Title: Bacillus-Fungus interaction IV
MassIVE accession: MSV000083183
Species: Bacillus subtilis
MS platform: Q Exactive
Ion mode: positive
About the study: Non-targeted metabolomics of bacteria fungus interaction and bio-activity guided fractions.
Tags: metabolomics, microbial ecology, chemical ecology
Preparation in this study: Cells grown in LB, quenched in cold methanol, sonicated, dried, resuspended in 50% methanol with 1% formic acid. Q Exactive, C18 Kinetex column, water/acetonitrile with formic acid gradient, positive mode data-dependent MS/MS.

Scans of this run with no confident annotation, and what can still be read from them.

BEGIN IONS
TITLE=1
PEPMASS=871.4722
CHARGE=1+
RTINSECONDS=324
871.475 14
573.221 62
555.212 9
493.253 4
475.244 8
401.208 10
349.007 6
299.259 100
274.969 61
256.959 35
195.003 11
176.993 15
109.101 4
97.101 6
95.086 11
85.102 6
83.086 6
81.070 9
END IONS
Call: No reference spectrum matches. Formula: undetermined. Low-mass fragments fit 97.101 C7H13+, 95.086 C7H11+, 85.102 C6H13+, 83.086 C6H11+, 81.070 C6H9+.

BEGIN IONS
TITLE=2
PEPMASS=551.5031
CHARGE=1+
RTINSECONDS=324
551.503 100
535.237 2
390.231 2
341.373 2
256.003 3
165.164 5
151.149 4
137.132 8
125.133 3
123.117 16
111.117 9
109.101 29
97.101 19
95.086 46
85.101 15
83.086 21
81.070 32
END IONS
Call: Best ion formula, uncertain: C35H67O4+. Class: Glycerolipids.
Assigned peaks: 81.070: C6H9+; 83.086: C6H11+; 85.101: C6H13+; 95.086: C7H11+; 97.101: C7H13+; 109.101: C8H13+; 111.117: C8H15+; 123.117: C9H15+; 125.133: C9H17+; 137.132: C10H17+; 151.149: C11H19+; 165.164: C12H21+; 551.503: C35H67O4+ (precursor)

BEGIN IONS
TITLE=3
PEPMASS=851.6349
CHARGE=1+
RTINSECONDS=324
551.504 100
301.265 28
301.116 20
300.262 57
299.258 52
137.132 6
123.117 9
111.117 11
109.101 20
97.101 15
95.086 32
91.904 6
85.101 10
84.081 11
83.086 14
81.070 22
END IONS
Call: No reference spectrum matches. Formula: undetermined. Low-mass fragments fit 137.132 C10H17+, 123.117 C9H15+, 111.117 C8H15+, 109.101 C8H13+, 97.101 C7H13+, 95.086 C7H11+, 85.101 C6H13+, 84.081 C5H10N+, 83.086 C6H11+, 81.070 C6H9+.
